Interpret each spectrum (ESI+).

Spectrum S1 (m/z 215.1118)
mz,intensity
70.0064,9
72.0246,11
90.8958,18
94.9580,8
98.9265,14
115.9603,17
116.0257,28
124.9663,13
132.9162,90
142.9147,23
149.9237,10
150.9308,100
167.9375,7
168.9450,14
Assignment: Likely inorganic or metal-containing ion. Estimated probability 0.80. Eluted at 0.6 min.

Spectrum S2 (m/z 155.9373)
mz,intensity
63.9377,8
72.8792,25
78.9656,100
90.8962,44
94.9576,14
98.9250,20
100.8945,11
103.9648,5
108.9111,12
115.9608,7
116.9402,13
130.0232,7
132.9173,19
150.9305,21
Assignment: Likely inorganic or metal-containing ion. Estimated probability 0.80. Eluted at 0.8 min.

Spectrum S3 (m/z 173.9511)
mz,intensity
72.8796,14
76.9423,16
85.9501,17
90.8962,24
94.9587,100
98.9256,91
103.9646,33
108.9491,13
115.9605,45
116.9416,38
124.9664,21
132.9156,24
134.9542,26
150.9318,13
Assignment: Likely inorganic or metal-containing ion. Estimated probability 0.80. Eluted at 0.7 min.

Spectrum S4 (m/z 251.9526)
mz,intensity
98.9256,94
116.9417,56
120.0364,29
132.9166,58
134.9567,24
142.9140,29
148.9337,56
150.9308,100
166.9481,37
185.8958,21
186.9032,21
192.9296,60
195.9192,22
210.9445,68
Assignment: Likely inorganic or metal-containing ion. Estimated probability 0.80. Eluted at 0.9 min.

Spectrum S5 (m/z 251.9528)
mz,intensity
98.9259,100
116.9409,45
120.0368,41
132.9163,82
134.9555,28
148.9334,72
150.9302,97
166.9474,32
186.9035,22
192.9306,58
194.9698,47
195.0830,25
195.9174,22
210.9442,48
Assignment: Likely inorganic or metal-containing ion. Estimated probability 0.80. Eluted at 0.8 min.

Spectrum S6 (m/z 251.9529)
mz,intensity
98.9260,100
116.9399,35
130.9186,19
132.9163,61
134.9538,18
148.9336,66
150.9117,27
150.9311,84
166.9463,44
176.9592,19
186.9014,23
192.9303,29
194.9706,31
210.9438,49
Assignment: Likely inorganic or metal-containing ion. Estimated probability 0.80. Eluted at 1.0 min.

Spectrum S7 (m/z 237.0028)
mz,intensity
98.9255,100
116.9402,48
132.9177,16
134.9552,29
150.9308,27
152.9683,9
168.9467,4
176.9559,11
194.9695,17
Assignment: Likely inorganic or metal-containing ion. Estimated probability 0.80. Eluted at 1.1 min.

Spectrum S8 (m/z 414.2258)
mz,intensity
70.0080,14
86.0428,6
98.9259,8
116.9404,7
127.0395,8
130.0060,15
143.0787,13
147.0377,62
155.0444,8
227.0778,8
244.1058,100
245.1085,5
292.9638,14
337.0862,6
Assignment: No confident match or formula. Eluted at 1.5 min.

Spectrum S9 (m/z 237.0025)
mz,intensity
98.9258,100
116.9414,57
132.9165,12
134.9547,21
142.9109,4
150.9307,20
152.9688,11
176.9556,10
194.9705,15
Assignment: Likely inorganic or metal-containing ion. Estimated probability 0.80. Eluted at 1.0 min.

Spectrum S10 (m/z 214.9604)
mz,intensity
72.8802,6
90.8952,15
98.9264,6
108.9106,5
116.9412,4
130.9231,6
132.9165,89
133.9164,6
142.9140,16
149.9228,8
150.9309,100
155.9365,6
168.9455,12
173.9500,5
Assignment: Likely inorganic or metal-containing ion. Estimated probability 0.80. Eluted at 1.3 min.

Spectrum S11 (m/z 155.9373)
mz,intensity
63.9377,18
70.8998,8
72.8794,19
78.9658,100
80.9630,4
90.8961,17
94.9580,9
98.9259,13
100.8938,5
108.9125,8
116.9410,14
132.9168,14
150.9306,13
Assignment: Likely inorganic or metal-containing ion. Estimated probability 0.80. Eluted at 0.7 min.

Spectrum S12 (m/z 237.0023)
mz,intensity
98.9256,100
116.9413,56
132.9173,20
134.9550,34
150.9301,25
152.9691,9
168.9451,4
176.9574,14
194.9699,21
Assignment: Likely inorganic or metal-containing ion. Estimated probability 0.80. Eluted at 1.1 min.

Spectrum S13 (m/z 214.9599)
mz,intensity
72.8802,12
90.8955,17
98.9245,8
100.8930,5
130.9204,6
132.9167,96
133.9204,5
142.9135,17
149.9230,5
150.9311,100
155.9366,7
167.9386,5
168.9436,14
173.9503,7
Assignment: Likely inorganic or metal-containing ion. Estimated probability 0.80. Eluted at 1.2 min.

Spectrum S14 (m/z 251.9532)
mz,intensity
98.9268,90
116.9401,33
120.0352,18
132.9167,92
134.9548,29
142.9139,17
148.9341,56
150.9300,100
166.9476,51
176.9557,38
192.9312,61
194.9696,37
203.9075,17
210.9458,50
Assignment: Likely inorganic or metal-containing ion. Estimated probability 0.80. Eluted at 0.8 min.

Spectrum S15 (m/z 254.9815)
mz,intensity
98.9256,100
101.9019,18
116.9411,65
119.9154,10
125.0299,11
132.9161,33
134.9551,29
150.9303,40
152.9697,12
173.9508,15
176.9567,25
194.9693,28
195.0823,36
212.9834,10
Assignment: Likely inorganic or metal-containing ion. Estimated probability 0.80. Eluted at 0.7 min.

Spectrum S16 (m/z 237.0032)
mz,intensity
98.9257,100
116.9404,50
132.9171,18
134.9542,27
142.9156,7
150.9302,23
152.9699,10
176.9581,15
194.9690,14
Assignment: Likely inorganic or metal-containing ion. Estimated probability 0.80. Eluted at 1.1 min.

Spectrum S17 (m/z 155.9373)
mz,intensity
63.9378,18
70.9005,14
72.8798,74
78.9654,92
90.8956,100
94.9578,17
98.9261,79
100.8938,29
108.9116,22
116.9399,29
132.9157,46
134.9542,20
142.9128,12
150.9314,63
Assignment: Likely inorganic or metal-containing ion. Estimated probability 0.80. Eluted at 1.4 min.

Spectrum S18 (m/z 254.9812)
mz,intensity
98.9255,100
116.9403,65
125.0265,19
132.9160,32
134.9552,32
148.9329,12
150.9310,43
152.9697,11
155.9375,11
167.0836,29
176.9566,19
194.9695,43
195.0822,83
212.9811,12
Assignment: Likely inorganic or metal-containing ion. Estimated probability 0.80. Eluted at 0.6 min.

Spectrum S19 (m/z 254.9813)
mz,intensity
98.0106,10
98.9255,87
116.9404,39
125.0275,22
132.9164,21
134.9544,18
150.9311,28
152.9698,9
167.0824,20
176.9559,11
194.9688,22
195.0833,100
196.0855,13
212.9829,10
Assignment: Likely inorganic or metal-containing ion. Estimated probability 0.80. Eluted at 0.6 min.

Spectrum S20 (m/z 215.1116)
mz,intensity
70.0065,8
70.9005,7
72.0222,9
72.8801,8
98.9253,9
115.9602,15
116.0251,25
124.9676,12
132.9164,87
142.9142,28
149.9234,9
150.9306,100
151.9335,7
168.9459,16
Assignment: Likely inorganic or metal-containing ion. Estimated probability 0.80. Eluted at 0.6 min.

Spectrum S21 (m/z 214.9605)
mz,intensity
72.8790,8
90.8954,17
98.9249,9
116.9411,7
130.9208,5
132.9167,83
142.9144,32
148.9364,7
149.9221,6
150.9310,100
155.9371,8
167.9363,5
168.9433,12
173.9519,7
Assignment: Likely inorganic or metal-containing ion. Estimated probability 0.80. Eluted at 1.2 min.

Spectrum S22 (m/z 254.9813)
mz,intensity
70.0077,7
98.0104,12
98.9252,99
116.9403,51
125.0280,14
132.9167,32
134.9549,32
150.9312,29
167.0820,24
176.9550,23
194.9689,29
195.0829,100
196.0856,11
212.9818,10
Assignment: Likely inorganic or metal-containing ion. Estimated probability 0.80. Eluted at 0.6 min.

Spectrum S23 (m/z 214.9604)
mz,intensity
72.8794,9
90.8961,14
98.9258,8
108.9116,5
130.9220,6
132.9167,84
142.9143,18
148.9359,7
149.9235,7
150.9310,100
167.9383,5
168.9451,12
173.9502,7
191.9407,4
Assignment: Likely inorganic or metal-containing ion. Estimated probability 0.80. Eluted at 1.2 min.

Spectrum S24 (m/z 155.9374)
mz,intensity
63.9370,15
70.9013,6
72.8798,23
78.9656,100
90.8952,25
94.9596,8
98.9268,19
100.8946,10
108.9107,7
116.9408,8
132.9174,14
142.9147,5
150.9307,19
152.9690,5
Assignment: Likely inorganic or metal-containing ion. Estimated probability 0.80. Eluted at 0.8 min.

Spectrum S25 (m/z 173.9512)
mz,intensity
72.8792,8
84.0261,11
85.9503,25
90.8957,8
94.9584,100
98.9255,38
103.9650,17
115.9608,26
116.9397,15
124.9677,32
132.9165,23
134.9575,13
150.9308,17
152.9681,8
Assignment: Likely inorganic or metal-containing ion. Estimated probability 0.80. Eluted at 0.7 min.

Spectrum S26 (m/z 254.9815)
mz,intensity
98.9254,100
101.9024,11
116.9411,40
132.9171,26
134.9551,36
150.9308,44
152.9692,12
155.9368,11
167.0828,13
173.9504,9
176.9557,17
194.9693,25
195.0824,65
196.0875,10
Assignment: Likely inorganic or metal-containing ion. Estimated probability 0.80. Eluted at 0.6 min.

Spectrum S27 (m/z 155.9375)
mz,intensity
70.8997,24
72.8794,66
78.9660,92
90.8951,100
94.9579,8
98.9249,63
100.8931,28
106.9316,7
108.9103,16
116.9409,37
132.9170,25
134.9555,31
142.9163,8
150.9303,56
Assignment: Likely inorganic or metal-containing ion. Estimated probability 0.80. Eluted at 1.5 min.

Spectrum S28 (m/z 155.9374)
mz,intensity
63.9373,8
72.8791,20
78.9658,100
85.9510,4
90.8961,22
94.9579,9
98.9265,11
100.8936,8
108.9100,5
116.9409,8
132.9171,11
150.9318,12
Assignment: Likely inorganic or metal-containing ion. Estimated probability 0.80. Eluted at 0.7 min.

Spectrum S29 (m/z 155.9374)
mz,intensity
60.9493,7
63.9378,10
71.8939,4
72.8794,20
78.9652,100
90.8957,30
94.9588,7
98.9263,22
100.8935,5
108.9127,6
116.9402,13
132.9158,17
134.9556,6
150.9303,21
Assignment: Likely inorganic or metal-containing ion. Estimated probability 0.80. Eluted at 0.8 min.

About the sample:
Organism: Bacteroides thetaiotaomicron
MS platform: impact HD
This injection: setting: anaerobic; treatment: chemical mixture; medium: diluted BHI; strain: VPI-5482; extract: 50% methanol-water; time: 48 h
Data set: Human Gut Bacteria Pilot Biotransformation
